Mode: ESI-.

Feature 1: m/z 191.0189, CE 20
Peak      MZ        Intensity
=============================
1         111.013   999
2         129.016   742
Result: Composition C6H7O7-; not identified further. A better scan would help confirm this. Some main peaks are unassigned, so the spectrum may be mixed. RT 1.0 min.

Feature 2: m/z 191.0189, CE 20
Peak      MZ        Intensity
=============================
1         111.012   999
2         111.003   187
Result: Ion formula probably C6H7O7-. Some main peaks are unassigned, so the spectrum may be mixed. RT 1.0 min.

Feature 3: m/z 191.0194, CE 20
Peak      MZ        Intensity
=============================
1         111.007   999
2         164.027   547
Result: Ion formula probably C6H7O7-. A better scan would help confirm this. Some main peaks are unassigned, so the spectrum may be mixed. RT 1.1 min.

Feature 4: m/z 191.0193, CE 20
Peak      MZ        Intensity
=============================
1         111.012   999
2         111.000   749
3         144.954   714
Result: Ion formula probably C6H7O7-. Some main peaks are unassigned, so the spectrum may be mixed. RT 1.1 min.

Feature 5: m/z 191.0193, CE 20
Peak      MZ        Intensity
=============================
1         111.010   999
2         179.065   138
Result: Tentatively Citric acid, O=C(O)CC(O)(CC(=O)O)C(=O)O or a related isomer (C6H8O7, [M-H]-). A better scan would help confirm this. RT 1.1 min.
Candidates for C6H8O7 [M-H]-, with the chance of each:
Citric acid, O=C(O)CC(O)(CC(=O)O)C(=O)O 12%
none of these 88%
Peak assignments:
111.010: C5H3O3- (loss of CH4O4)

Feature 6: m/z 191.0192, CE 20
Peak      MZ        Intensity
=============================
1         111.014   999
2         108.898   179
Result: Ion formula probably C6H7O7-. A better scan would help confirm this. Some main peaks are unassigned, so the spectrum may be mixed. RT 1.2 min.

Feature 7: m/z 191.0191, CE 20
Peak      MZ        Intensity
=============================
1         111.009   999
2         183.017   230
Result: Tentatively Citric acid, O=C(O)CC(O)(CC(=O)O)C(=O)O or a related isomer (C6H8O7, [M-H]-). A better scan would help confirm this. RT 1.2 min.
Candidates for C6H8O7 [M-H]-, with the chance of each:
Citric acid, O=C(O)CC(O)(CC(=O)O)C(=O)O 12%
none of these 88%
Peak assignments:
111.009: C5H3O3- (loss of CH4O4)

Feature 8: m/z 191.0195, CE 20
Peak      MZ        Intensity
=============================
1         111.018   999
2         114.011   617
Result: Ion formula probably C6H7O7-. A better scan would help confirm this. Some main peaks are unassigned, so the spectrum may be mixed. RT 1.2 min.

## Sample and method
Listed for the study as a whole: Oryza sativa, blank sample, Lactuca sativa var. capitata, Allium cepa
MS platform: Waters Xevo G2 Q-Tof
Sample metadata: tissue: fruit storage parenchyma(fruit flesh), septum; organism: Citrus sphaerocarpa; biomaterial provider: Hoshi University
Project: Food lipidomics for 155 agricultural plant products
